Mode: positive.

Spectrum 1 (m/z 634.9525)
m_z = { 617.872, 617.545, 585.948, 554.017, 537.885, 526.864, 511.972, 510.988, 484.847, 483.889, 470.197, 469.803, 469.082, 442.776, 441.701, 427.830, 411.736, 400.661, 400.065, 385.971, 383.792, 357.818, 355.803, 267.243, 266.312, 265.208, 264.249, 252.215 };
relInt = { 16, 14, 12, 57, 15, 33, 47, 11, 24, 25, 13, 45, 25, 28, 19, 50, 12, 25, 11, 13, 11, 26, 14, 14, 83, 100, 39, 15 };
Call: Reads as inorganic or metal-containing ion. Observed at 35.2 min.

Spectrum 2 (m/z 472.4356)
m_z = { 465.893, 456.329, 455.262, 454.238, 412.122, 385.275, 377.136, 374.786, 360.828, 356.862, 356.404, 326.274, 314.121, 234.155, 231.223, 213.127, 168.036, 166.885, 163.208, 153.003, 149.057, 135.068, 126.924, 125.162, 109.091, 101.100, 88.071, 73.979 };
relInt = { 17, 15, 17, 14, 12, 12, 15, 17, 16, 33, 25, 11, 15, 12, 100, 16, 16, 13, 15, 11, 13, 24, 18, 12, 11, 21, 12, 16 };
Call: Best ion formula, uncertain: C28H58NO4+. Some main peaks are unassigned, so the spectrum may be mixed. Observed at 35.2 min.

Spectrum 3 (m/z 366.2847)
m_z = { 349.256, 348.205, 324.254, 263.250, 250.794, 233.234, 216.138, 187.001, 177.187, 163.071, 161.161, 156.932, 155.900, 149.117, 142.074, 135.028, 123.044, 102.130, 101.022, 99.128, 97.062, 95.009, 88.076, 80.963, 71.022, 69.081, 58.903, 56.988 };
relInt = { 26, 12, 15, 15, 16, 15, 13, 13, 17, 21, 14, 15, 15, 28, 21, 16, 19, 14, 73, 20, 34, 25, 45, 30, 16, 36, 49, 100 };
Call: Losses from the precursor: NH3 to 349.256. Observed at 35.3 min.

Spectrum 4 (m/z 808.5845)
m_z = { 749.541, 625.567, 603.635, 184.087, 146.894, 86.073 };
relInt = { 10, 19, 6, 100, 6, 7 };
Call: Best ion formula, uncertain: C46H83NO8P+. Observed at 35.3 min.

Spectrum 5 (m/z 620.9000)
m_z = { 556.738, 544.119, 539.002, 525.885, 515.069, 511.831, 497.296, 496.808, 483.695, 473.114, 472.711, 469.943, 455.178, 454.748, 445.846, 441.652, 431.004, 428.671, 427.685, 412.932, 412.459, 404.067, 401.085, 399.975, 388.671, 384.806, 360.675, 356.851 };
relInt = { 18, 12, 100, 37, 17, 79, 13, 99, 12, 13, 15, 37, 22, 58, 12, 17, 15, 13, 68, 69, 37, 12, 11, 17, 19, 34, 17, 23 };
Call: Reads as inorganic or metal-containing ion. Observed at 35.2 min.

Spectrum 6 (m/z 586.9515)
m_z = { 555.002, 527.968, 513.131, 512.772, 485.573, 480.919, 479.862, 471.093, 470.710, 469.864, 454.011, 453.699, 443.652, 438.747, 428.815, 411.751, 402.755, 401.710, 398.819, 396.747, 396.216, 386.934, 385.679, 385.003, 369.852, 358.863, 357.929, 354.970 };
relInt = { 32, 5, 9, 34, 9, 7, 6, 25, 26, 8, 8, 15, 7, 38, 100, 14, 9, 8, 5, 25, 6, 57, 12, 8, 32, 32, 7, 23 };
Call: Reads as inorganic or metal-containing ion. Observed at 35.1 min.

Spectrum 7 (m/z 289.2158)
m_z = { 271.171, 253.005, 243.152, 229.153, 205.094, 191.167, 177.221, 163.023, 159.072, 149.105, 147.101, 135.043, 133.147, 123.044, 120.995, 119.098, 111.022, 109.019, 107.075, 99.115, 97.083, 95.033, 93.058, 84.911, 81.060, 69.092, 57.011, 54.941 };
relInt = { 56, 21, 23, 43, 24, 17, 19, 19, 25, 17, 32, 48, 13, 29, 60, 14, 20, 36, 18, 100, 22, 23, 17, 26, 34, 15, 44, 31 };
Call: Unassigned. Observed at 35.0 min.

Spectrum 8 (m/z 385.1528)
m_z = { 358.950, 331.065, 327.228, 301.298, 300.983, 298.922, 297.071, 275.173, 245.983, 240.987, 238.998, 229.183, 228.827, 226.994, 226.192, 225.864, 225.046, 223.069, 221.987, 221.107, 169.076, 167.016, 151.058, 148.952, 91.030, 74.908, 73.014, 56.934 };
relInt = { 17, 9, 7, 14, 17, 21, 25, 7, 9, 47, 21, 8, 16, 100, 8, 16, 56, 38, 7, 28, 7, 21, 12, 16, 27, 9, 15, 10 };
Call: Unknown. Observed at 35.2 min.

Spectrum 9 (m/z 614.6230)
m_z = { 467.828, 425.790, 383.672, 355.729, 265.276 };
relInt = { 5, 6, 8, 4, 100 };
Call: Best ion formula, uncertain: C42H80NO+. Observed at 35.1 min.

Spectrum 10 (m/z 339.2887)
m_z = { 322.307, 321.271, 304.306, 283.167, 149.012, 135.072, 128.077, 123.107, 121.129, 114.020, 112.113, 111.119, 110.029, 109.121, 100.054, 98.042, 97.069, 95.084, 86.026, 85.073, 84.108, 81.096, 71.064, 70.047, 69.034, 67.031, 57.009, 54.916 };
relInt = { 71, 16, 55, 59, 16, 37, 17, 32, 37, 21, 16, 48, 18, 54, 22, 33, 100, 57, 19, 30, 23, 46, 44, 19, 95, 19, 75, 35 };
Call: Unknown. Observed at 35.2 min.

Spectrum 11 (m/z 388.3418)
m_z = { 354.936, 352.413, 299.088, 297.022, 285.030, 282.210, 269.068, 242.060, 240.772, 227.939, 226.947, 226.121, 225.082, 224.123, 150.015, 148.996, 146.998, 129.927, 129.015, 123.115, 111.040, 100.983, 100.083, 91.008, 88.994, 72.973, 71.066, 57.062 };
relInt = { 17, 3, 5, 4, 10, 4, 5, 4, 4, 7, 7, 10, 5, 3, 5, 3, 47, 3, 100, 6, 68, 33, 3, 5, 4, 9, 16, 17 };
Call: Best ion formula, uncertain: C22H46NO4+. Some main peaks are unassigned, so the spectrum may be mixed. Observed at 35.1 min.

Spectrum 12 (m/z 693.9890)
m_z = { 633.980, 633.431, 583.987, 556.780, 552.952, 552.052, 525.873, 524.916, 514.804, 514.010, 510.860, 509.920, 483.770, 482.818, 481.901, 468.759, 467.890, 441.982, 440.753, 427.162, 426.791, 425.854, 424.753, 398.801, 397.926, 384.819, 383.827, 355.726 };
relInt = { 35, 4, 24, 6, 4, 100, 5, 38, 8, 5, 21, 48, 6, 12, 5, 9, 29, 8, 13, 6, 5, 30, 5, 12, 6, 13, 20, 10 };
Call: Reads as inorganic or metal-containing ion. Observed at 35.2 min.

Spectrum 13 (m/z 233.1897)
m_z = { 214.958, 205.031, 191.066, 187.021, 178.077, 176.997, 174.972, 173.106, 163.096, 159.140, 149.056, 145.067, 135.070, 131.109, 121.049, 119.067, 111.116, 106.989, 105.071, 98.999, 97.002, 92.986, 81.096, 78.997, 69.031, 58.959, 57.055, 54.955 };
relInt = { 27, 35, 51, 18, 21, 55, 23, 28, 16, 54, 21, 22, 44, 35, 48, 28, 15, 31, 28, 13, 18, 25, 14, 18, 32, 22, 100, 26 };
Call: No confident match or formula. Observed at 35.1 min.

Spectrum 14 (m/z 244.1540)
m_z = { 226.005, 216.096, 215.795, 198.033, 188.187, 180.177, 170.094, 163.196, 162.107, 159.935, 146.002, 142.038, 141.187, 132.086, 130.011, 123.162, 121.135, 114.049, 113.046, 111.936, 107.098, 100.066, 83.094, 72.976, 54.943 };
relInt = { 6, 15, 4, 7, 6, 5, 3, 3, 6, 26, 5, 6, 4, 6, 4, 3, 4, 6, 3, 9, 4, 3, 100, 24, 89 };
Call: Best ion formula, uncertain: C12H22NO4+. A better scan would help confirm this. Some main peaks are unassigned, so the spectrum may be mixed. Observed at 35.2 min.

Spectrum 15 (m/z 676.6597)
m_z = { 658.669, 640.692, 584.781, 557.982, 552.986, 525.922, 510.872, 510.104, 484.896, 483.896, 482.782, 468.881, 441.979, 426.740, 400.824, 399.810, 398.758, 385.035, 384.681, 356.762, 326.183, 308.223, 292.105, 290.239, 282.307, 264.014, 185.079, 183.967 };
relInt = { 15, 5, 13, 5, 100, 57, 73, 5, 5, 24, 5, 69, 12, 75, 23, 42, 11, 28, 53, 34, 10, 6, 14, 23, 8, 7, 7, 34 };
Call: Reads as inorganic or metal-containing ion. Observed at 35.2 min.

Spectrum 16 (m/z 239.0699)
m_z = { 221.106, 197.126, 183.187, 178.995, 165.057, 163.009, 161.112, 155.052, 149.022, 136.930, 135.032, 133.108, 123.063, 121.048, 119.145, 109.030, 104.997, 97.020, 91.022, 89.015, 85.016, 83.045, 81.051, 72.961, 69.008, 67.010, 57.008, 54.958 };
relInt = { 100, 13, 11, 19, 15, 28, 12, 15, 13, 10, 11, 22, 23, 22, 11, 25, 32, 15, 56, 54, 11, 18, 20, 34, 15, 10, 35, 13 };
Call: No annotation. Observed at 35.3 min.

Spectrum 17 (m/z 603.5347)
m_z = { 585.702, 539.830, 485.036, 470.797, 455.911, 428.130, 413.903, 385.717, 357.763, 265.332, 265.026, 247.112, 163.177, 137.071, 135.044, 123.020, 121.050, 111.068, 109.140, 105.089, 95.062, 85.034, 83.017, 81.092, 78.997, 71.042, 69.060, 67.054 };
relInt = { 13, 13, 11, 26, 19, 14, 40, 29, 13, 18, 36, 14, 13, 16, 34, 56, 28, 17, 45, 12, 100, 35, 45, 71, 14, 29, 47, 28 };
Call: Not annotated. Observed at 35.0 min.

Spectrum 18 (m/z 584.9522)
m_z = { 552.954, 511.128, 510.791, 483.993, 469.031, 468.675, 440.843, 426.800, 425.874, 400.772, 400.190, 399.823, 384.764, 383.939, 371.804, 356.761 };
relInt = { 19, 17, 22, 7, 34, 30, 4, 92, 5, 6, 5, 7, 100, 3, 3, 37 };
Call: Reads as inorganic or metal-containing ion. Observed at 35.3 min.

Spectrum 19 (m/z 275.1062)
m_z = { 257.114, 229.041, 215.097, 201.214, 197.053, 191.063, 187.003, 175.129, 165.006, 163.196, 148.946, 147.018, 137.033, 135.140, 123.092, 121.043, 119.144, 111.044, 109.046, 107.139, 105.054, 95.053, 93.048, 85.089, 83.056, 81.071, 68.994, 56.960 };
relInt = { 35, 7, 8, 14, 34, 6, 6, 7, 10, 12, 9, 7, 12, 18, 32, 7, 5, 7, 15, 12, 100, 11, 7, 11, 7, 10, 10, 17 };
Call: No annotation. Observed at 35.2 min.

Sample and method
Sample origin: Homo sapiens
Acquired on: Orbitrap Eclipse
Method: MS/MS in quadrupole linear ion trap
Material: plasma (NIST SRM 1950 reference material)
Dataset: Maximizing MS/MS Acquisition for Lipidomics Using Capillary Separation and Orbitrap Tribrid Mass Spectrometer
